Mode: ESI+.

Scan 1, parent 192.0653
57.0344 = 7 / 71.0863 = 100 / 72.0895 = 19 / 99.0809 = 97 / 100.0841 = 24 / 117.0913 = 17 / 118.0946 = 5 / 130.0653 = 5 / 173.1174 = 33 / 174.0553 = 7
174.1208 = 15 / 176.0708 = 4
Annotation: Ion formula probably C10H10NO3+. A better scan would help confirm this. Much of the strong signal is not assigned to this ion. It comes off at 695 s.

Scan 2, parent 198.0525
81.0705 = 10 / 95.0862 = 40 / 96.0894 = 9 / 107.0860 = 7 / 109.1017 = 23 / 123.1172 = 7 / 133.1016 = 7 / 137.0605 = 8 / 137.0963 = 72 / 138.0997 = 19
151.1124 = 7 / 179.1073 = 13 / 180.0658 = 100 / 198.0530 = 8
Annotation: Ion formula C10H9NNaO2+; adduct and structure open. Another ion of the same compound would help confirm this. Much of the strong signal is not assigned to this ion. It comes off at 696 s.

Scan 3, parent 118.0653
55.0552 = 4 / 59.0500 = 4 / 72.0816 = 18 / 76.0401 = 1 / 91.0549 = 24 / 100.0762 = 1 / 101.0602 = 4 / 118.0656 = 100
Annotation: Ion formula C8H8N+; adduct and structure open. It comes off at 697 s.

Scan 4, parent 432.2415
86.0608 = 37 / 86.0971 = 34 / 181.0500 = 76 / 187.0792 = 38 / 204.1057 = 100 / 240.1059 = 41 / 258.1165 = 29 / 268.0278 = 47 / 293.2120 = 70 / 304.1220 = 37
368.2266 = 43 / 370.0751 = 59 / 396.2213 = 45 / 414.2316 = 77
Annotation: Ion C21H38NO6S+, likely [M+H]+ of C21H37NO6S; structure open. It comes off at 697 s.
Annotated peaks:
86.0608 C4H8NO+
86.0971 C5H12N+
181.0500 C9H9O4+
187.0792 C9H15O2S+
204.1057 C9H18NO2S+
240.1059 C12H18NO2S+ loss of C9H20O4
258.1165 C12H20NO3S+ loss of C9H18O3
293.2120 C18H29O3+ loss of C3H9NO3S
304.1220 C13H22NO5S+ loss of C8H16O
368.2266 C20H34NO3S+ loss of CH2O2 + H2O
396.2213 C21H34NO4S+ loss of 2 H2O
414.2316 C21H36NO5S+ loss of H2O

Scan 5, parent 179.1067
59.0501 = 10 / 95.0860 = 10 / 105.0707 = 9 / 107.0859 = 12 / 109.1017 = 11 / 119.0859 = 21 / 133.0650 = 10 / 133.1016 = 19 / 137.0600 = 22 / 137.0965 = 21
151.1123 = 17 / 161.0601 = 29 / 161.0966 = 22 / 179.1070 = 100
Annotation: Ion formula C11H15O2+; adduct and structure open. It comes off at 699 s.
Ranked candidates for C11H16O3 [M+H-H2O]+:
0.12 Loliolide, CC1(C)CC(O)CC2(C)OC(=O)C=C12
0.88 other
Annotated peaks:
59.0501 C3H7O+ loss of C8H8O
95.0860 C7H11+ loss of C4H4O2
105.0707 C8H9+ loss of C3H6O2
107.0859 C8H11+ loss of C3H4O2
109.1017 C8H13+ loss of C3H2O2
119.0859 C9H11+ loss of C2H4O2
133.0650 C9H9O+ loss of C2H6O
133.1016 C10H13+ loss of CH2O2
137.0600 C8H9O2+ loss of C3H6
137.0965 C9H13O+ loss of C2H2O
151.1123 C10H15O+ loss of CO
161.0966 C11H13O+ loss of H2O
179.1070 precursor

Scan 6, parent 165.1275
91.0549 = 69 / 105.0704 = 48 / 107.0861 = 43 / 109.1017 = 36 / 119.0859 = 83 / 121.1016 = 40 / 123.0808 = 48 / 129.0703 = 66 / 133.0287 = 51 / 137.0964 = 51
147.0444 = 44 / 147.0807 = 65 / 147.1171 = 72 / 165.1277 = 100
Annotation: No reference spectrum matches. Tentative formulas, best first: C11H17O+ (66% of fragment height). If C11H17O+: assigned ions: 147.1171 C11H15+, 137.0964 C9H13O+, 123.0808 C8H11O+, 121.1016 C9H13+, 119.0859 C9H11+, 109.1017 C8H13+, 107.0861 C8H11+, 105.0704 C8H9+, 91.0549 C7H7+. Precursor loses H2O to 147.1171, C2H4 to 137.0964, C3H6 to 123.0808, C2H6O to 119.0859. It comes off at 703 s.

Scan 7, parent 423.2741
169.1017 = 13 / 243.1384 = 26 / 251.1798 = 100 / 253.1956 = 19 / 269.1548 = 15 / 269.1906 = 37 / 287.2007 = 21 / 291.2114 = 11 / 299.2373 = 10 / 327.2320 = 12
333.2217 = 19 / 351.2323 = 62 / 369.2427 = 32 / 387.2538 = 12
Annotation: Ion C24H39O6+, likely [M+H]+ of C24H38O6; structure open. Much of the strong signal is not assigned to this ion. It comes off at 708 s.

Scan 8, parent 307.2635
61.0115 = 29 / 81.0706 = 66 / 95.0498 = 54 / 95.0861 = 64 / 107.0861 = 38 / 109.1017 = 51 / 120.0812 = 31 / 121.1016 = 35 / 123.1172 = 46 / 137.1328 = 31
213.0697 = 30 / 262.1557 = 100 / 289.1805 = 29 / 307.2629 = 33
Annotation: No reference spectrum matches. Formula: undetermined. Low-mass fragments fit 137.1328 C10H17+, 123.1172 C9H15+, 121.1016 C9H13+, 109.1017 C8H13+, 107.0861 C8H11+, 95.0861 C7H11+, 95.0498 C6H7O+, 81.0706 C6H9+. It comes off at 714 s.

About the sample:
Species: Mus musculus
Acquired on: Q-Exactive
Preparation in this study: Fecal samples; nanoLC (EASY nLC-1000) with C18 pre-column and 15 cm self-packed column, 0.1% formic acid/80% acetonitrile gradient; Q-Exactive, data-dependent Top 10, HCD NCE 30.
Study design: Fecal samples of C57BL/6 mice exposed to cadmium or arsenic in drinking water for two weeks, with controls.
Strain: C57BL/6
Method: nanoLC Q-Exactive positive DDA
Medium: drinking water
Time: 2 weeks exposure
Material: feces
Title: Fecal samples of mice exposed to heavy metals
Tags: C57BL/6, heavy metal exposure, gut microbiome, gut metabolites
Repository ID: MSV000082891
